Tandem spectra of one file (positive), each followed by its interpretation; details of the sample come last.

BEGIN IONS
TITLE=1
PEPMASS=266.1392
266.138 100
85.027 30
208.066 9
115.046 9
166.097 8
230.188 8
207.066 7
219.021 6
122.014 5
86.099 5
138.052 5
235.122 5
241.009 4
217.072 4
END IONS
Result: Best ion formula, uncertain: C14H20NO4+. It comes off at 3.4 min.

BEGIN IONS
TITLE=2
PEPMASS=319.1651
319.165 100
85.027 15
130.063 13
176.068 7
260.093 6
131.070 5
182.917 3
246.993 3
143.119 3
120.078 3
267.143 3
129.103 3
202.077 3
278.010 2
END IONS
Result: Best ion formula, uncertain: C17H23N2O4+. This scan alone may not settle the call. It comes off at 3.9 min.

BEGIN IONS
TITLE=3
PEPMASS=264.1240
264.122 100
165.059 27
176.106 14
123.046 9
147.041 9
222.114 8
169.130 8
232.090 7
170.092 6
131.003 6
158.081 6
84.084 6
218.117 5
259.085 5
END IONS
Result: Ion C14H18NO4+, likely [M+H]+ of C14H17NO4; structure open. It comes off at 4.4 min.

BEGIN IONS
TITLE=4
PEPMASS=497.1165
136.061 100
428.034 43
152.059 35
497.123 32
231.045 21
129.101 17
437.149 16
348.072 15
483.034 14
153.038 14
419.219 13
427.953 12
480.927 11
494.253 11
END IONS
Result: Best ion formula, uncertain: C18H22N6O9P+. This scan alone may not settle the call. It comes off at 3.2 min.

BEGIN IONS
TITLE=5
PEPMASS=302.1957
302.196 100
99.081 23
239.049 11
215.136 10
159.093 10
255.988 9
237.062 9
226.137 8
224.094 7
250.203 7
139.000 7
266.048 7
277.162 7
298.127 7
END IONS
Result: Best ion formula, uncertain: C15H28NO5+. This scan alone may not settle the call. It comes off at 3.8 min.

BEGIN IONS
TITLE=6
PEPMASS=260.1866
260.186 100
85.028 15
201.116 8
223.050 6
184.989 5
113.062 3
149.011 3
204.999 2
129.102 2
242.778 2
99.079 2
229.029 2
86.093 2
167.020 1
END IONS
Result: The ion is C13H26NO4+. It comes off at 4.0 min.

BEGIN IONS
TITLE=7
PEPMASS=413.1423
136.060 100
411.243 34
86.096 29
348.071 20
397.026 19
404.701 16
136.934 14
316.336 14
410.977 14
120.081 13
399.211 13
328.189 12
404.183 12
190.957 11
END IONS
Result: Tentatively N6-Threonylcarbamoyladenosine, CC(O)C(NC(=O)Nc1ncnc2c1ncn2C1OC(CO)C(O)C1O)C(=O)O or a related isomer (C15H20N6O8, [M+H]+). It comes off at 3.4 min.

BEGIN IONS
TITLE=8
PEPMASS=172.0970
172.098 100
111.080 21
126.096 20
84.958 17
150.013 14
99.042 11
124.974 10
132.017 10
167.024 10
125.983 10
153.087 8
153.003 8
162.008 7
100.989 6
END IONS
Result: Best ion formula, uncertain: C8H14NO3+. It comes off at 3.5 min.

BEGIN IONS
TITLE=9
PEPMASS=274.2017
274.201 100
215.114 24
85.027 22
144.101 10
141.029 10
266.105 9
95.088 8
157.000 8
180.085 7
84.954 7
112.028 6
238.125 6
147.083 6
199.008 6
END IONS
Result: Best ion formula, uncertain: C14H28NO4+. It comes off at 4.5 min.

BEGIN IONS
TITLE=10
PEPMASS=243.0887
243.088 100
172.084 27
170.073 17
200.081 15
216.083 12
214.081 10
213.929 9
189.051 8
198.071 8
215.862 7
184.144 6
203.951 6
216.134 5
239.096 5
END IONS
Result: Best ion formula, uncertain: C12H11N4O2+. It comes off at 4.4 min.

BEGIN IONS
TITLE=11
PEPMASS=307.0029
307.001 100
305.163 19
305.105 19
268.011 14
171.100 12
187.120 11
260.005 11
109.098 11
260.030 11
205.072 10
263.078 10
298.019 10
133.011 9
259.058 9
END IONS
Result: The ion is C10H9ClN4NaO2S+. Another ion of the same compound would help confirm this. It comes off at 4.1 min.

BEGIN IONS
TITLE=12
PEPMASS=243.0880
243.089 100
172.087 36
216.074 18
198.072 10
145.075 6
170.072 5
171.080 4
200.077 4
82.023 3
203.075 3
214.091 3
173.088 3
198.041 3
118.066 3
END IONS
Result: [M+H]+ of C12H10N4O2, probably lumichrome, Cc1cc2nc3[nH]c(=O)[nH]c(=O)c3nc2cc1C. (p = 0.84). It comes off at 4.4 min.
Candidates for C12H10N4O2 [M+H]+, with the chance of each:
- lumichrome, Cc1cc2nc3[nH]c(=O)[nH]c(=O)c3nc2cc1C (0.84)
- none of these (0.16)
Peak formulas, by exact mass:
- 118.066 = C8H8N+
- 145.075 = C9H9N2+
- 172.087 = C10H10N3+
- 243.089 = C12H11N4O2+ precursor

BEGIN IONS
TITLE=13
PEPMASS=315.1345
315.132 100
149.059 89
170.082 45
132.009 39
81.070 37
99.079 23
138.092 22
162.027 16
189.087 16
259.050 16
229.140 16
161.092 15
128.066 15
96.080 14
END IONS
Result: Best ion formula, uncertain: C17H19N2O4+. (p = 0.55). It comes off at 4.1 min.
Peak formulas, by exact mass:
- 81.070 = C6H9+
- 96.080 = C6H10N+
- 99.079 = C6H11O+
- 138.092 = C8H12NO+
- 149.059 = C9H9O2+
- 161.092 = C6H13N2O3+
- 170.082 = C8H12NO3+
- 189.087 = C7H13N2O4+
- 315.132 = C17H19N2O4+ precursor

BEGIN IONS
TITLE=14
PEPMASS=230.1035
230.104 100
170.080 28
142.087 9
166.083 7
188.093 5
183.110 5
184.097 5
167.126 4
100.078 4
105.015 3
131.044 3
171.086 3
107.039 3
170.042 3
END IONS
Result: Precursor loses C2H2O to 188.093, CH2O2 to 184.097. It comes off at 3.4 min.

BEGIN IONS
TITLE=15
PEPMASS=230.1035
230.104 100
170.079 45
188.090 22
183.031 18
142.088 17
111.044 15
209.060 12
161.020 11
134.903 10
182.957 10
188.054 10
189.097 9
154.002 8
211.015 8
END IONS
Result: Best ion formula, uncertain: C10H16NO5+. This scan alone may not settle the call. It comes off at 3.4 min.

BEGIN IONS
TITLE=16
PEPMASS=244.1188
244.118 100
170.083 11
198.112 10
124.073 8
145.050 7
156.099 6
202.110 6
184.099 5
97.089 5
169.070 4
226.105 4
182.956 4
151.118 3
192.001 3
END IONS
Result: The ion is C11H18NO5+. It comes off at 4.2 min.

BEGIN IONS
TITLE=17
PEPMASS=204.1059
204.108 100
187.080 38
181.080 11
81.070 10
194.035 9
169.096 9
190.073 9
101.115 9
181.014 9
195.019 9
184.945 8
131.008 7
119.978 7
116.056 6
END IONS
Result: Precursor loses NH3 to 187.080. Low-mass fragments fit 81.070 C6H9+. It comes off at 4.2 min.

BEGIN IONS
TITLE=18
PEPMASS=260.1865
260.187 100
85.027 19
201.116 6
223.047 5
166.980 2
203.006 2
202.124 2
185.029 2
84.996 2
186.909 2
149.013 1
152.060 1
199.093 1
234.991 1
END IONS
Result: The ion is C13H26NO4+. It comes off at 4.1 min.

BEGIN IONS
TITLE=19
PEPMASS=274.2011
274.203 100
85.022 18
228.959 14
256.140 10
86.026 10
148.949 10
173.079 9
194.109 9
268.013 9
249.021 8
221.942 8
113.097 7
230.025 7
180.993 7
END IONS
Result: Best ion formula, uncertain: C14H28NO4+. This scan alone may not settle the call. It comes off at 4.5 min.

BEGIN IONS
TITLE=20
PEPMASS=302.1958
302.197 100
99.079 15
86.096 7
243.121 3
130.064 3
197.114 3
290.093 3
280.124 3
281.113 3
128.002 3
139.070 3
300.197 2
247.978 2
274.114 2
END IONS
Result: Ion C15H28NO5+, likely [M+H]+ of C15H27NO5; structure open. It comes off at 3.8 min.

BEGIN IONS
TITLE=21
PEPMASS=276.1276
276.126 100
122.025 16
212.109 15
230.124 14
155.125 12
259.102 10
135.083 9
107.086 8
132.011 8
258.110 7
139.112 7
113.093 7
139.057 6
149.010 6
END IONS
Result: Best ion formula, uncertain: C12H22NO4S+. This scan alone may not settle the call. It comes off at 4.1 min.

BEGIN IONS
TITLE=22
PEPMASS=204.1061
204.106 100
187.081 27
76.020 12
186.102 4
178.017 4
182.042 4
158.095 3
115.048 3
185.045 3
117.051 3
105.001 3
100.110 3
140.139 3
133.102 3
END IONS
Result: The ion is C9H18NO2S+. This scan alone may not settle the call. It comes off at 4.1 min.

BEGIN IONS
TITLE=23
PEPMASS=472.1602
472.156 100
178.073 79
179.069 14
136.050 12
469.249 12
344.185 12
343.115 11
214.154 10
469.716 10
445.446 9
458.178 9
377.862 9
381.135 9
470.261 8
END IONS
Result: Ion C20H22N7O7+, likely [M+H]+ of C20H21N7O7; structure open. This scan alone may not settle the call. (p = 0.78). It comes off at 3.2 min.
Candidates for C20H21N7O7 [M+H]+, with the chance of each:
- 10-Formyldihydrofolate, Nc1nc2c(c(=O)[nH]1)N=C(CN(C=O)c1ccc(C(=O)NC(CCC(=O)O)C(=O)O)cc1)CN2 (0.34)
- none of these (0.66)
Peak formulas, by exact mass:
- 136.050 = C6H6N3O+
- 343.115 = C15H15N6O4+
- 472.156 = C20H22N7O7+ precursor

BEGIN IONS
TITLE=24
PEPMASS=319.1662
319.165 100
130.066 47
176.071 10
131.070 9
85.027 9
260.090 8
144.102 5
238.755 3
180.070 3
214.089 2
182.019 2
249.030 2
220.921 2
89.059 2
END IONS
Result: [M+H]+ of C17H22N2O4; best candidate, uncertain: C[N+](C)(C)CC(CC(=O)[O-])OC(=O)Cc1c[nH]c2ccccc12. (p = 0.60). It comes off at 3.9 min.
Candidates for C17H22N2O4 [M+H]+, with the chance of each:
- C[N+](C)(C)CC(CC(=O)[O-])OC(=O)Cc1c[nH]c2ccccc12 (0.60)
- none of these (0.40)
Peak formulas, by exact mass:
- 85.027 = C4H5O2+
- 130.066 = C9H8N+
- 144.102 = C7H14NO2+
- 176.071 = C10H10NO2+
- 260.090 = C14H14NO4+
- 319.165 = C17H23N2O4+ precursor

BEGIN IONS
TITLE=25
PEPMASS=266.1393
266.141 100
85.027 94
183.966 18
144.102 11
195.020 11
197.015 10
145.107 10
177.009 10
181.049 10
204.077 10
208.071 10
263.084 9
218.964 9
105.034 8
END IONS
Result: Tentative formulas, best first: C14H20NO4+ (score 0.55, explains 47%). Assuming C14H20NO4+: assigned ions: 181.049 C9H9O4+, 144.102 C7H14NO2+, 105.034 C7H5O+, 85.027 C4H5O2+. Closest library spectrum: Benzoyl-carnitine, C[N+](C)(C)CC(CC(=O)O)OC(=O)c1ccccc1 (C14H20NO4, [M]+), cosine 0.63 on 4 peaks; too weak to name it. It comes off at 3.4 min.

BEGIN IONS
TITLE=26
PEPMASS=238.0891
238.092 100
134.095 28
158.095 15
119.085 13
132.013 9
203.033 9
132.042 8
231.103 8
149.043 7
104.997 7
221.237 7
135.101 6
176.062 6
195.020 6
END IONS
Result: Low-mass fragments fit 158.095 C11H12N+, 119.085 C9H11+. It comes off at 4.5 min.

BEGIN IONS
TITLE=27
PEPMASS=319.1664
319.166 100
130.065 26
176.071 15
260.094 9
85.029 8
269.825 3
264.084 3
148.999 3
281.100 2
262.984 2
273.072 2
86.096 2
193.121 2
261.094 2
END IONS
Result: Best ion formula, uncertain: C17H23N2O4+. (p = 0.55). It comes off at 3.9 min.
Candidates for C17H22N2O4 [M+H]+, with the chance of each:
- C[N+](C)(C)CC(CC(=O)[O-])OC(=O)Cc1c[nH]c2ccccc12 (0.27)
- none of these (0.73)
Peak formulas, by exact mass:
- 85.029 = C4H5O2+
- 86.096 = C5H12N+
- 130.065 = C9H8N+
- 176.071 = C10H10NO2+
- 193.121 = C12H17O2+
- 319.166 = C17H23N2O4+ precursor

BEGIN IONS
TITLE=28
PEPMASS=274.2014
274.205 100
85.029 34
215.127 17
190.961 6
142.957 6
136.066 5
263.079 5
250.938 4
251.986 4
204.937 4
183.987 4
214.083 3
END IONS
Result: Precursor loses C3H9N to 215.127. Low-mass fragments fit 85.029 C4H5O2+. Tentative formulas, best first: C14H28NO4+ (score 0.24, explains 34%). It comes off at 4.5 min.

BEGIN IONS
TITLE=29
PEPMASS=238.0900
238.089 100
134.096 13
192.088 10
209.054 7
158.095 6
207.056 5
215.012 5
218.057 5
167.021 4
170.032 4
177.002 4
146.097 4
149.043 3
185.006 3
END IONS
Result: Best ion formula, uncertain: C12H16NO2S+. It comes off at 4.5 min.

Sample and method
Sample origin: Mus musculus
Instrument: maXis
Study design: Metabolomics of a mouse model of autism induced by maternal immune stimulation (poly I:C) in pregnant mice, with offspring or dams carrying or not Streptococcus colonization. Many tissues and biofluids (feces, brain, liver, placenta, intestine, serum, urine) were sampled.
Sample: material: fetal liver; treatment: poly I:C, Streptococcus
Study: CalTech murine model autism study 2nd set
